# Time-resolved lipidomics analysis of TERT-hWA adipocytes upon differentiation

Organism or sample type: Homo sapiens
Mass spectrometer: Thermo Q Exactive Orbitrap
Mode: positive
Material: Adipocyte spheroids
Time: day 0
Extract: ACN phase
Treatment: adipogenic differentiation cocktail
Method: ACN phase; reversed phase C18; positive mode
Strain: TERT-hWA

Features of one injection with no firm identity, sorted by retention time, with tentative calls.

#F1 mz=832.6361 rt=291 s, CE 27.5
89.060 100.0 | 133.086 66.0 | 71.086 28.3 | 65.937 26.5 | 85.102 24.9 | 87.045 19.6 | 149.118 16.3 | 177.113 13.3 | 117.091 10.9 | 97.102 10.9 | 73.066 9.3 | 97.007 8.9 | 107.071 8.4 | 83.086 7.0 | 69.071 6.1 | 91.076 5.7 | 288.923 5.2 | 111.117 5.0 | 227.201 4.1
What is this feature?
[M+NH4]+ of C42H86O14; a weak lead is CCCCCCCCCCCCCCCCOCCOCCOCCOCCOCCOCCOCCOCCOCCOCCOCCOCCOCCO or something close to it. Confidence 0.54.
Structure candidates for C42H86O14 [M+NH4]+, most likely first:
CCCCCCCCCCCCCCCCOCCOCCOCCOCCOCCOCCOCCOCCOCCOCCOCCOCCOCCO (0.54)
not listed (0.46)
Peak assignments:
69.071 C5H9+
71.086 C5H11+
73.066 C4H9O+
83.086 C6H11+
85.102 C6H13+
87.045 C4H7O2+
89.060 C4H9O2+
91.076 C4H11O2+
97.102 C7H13+
107.071 C4H11O3+
111.117 C8H15+
117.091 C6H13O2+
133.086 C6H13O3+
149.118 C7H17O3+
177.113 C8H17O4+
227.201 C14H27O2+

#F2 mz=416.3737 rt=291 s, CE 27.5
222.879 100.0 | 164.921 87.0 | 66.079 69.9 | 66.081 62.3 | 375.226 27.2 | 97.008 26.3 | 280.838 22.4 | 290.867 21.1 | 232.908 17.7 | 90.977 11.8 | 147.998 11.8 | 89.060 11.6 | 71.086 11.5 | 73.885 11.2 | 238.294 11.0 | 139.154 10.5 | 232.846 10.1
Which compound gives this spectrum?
Ion formula probably C24H50NO4+. A better scan would help confirm this. Some main peaks are unassigned, so the spectrum may be mixed.

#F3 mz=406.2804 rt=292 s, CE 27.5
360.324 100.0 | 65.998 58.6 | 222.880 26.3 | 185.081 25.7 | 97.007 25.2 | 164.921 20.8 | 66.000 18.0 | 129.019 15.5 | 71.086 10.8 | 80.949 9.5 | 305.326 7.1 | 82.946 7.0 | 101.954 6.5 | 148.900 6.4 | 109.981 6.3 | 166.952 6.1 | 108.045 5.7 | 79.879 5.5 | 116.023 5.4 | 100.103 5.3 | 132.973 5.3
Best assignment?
Ion formula probably C20H40NO7+. This spectrum alone may not be enough to confirm it. Some main peaks are unassigned, so the spectrum may be mixed. The spectrum may be mixed.

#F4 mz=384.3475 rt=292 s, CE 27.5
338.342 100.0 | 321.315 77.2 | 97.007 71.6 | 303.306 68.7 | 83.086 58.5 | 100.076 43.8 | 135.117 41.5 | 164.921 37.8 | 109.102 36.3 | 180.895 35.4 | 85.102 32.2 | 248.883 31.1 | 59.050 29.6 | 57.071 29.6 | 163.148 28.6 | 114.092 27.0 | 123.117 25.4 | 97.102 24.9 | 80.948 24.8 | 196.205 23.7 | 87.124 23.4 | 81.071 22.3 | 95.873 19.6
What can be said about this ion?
Composition C23H46NO3+; not identified further. Confidence 0.91.
Peak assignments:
57.071 C4H9+
59.050 C3H7O+
81.071 C6H9+
83.086 C6H11+
85.102 C6H13+
97.102 C7H13+
100.076 C5H10NO+
109.102 C8H13+
114.092 C6H12NO+
123.117 C9H15+
135.117 C10H15+
163.148 C12H19+
303.306 C22H39+ (CH7NO3 lost)

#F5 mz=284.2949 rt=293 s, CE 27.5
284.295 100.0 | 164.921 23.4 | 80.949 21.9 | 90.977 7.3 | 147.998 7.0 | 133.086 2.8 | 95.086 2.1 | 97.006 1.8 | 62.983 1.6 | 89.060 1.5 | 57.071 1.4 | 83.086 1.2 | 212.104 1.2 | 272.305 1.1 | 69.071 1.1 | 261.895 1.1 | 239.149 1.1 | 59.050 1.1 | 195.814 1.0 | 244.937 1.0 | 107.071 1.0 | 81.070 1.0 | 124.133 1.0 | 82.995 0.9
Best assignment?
Ion formula probably C18H38NO+. This spectrum alone may not be enough to confirm it. The spectrum may be mixed.

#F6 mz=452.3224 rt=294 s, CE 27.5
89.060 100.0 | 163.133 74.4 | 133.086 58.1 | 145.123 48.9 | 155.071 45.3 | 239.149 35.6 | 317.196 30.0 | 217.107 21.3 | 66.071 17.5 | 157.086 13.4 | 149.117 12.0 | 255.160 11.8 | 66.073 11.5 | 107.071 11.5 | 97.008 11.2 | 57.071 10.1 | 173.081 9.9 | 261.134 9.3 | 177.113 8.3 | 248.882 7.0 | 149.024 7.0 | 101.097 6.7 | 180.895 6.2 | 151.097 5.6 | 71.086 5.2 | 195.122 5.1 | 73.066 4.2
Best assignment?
Likely Bis[2-(2-butoxyethoxy)ethyl] hexandioate, CCCCOCCOCCOC(=O)CCCCC(=O)OCCOCCOCCCC (C22H42O8, [M+NH4]+). Confidence 0.71.
Structure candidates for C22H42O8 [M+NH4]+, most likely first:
Bis[2-(2-butoxyethoxy)ethyl] hexandioate, CCCCOCCOCCOC(=O)CCCCC(=O)OCCOCCOCCCC (0.71)
not listed (0.29)
Peak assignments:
57.071 C4H9+
71.086 C5H11+
73.066 C4H9O+
89.060 C4H9O2+
101.097 C6H13O+
107.071 C4H11O3+
133.086 C6H13O3+
145.123 C8H17O2+
149.024 C8H5O3+
149.117 C7H17O3+
151.097 C6H15O4+
155.071 C8H11O3+
157.086 C8H13O3+
163.133 C8H19O3+
173.081 C8H13O4+
177.113 C8H17O4+
195.122 C8H19O5+
217.107 C10H17O5+
239.149 C10H23O6+

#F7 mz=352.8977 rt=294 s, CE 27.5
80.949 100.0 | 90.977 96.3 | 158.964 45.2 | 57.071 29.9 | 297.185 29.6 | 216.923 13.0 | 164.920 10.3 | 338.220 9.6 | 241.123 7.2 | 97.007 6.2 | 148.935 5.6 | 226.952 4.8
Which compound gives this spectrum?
Reads as inorganic or metal-containing ion. Confidence 0.80.

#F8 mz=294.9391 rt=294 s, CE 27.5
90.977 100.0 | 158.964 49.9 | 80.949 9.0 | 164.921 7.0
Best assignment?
Reads as inorganic or metal-containing ion. Confidence 0.80.

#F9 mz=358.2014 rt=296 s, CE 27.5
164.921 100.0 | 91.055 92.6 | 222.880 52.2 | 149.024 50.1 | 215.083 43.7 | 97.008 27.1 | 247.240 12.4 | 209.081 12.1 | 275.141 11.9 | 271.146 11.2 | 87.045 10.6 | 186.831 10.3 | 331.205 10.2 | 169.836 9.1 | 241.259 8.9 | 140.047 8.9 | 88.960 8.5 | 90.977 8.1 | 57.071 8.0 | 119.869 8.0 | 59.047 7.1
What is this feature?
Ion formula probably C21H28NO4+. This spectrum alone may not be enough to confirm it. Some main peaks are unassigned, so the spectrum may be mixed.

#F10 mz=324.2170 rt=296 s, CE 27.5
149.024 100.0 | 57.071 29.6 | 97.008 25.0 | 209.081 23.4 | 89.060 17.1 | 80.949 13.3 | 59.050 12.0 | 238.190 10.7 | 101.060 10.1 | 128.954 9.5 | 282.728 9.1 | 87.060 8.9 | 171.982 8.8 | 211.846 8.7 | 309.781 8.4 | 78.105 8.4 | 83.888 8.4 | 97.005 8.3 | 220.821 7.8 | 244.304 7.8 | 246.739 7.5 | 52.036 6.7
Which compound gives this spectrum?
Ion formula probably C18H30NO4+. Confidence 0.64.
Peak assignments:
57.071 C4H9+
59.050 C3H7O+
101.060 C5H9O2+
149.024 C8H5O3+
209.081 C11H13O4+

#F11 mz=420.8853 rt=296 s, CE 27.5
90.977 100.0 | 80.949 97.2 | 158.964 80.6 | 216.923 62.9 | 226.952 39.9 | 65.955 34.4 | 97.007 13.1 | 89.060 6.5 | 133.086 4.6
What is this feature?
Reads as inorganic or metal-containing ion. Confidence 0.80.

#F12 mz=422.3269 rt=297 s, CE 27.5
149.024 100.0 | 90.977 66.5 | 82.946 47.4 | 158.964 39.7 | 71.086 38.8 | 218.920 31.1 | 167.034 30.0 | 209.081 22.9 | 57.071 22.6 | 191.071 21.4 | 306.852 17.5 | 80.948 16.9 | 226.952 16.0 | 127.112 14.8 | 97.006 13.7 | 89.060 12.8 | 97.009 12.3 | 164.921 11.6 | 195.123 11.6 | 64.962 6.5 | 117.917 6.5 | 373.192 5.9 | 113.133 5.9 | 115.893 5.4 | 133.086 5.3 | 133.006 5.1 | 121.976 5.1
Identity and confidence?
Ion C25H44NO4+, likely [M+NH4]+ of C25H40O4; structure open. Some main peaks are unassigned, so the spectrum may be mixed.

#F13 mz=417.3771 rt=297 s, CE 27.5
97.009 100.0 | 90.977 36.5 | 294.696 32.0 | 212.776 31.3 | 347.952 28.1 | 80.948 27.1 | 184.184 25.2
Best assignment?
Ion formula probably C24H50NO4+. The selected precursor is its M+1 isotope peak.

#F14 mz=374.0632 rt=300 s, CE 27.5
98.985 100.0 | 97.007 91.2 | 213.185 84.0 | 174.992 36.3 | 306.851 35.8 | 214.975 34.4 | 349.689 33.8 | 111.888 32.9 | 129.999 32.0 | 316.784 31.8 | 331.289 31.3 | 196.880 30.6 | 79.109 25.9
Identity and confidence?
Reads as inorganic or metal-containing ion. A better scan would help confirm this. Confidence 0.78.

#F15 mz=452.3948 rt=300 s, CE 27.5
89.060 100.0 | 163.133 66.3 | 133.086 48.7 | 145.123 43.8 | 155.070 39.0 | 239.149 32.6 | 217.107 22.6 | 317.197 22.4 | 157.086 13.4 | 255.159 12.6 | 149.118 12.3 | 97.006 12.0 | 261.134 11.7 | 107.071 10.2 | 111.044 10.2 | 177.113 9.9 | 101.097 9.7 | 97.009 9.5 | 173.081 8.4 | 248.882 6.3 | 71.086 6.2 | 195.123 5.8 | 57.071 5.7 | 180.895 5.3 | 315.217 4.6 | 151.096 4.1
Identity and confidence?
Ion C24H54NO6+, likely [M+NH4]+ of C24H50O6; structure open. Confidence 0.79. The spectrum may be mixed.
Structure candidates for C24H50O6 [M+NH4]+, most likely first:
CCCCCCCCCCCCCCOCCOCCOCCOCCOCCO (0.19)
CCCCCCCCCCOCCOCCOCCOCCOCCOCCCC (0.09)
not listed (0.72)
Peak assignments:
57.071 C4H9+
71.086 C5H11+
101.097 C6H13O+
107.071 C4H11O3+
111.044 C6H7O2+
145.123 C8H17O2+
149.118 C7H17O3+
151.096 C6H15O4+
155.070 C8H11O3+
157.086 C8H13O3+
163.133 C8H19O3+
173.081 C8H13O4+
195.123 C8H19O5+
239.149 C10H23O6+

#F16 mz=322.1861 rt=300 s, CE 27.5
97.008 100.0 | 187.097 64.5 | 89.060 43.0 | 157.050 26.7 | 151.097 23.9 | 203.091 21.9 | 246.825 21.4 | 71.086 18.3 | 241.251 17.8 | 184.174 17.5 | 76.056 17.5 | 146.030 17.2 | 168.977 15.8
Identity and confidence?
By mass alone: 151.097 C6H15O4+, 89.060 C4H9O2+.
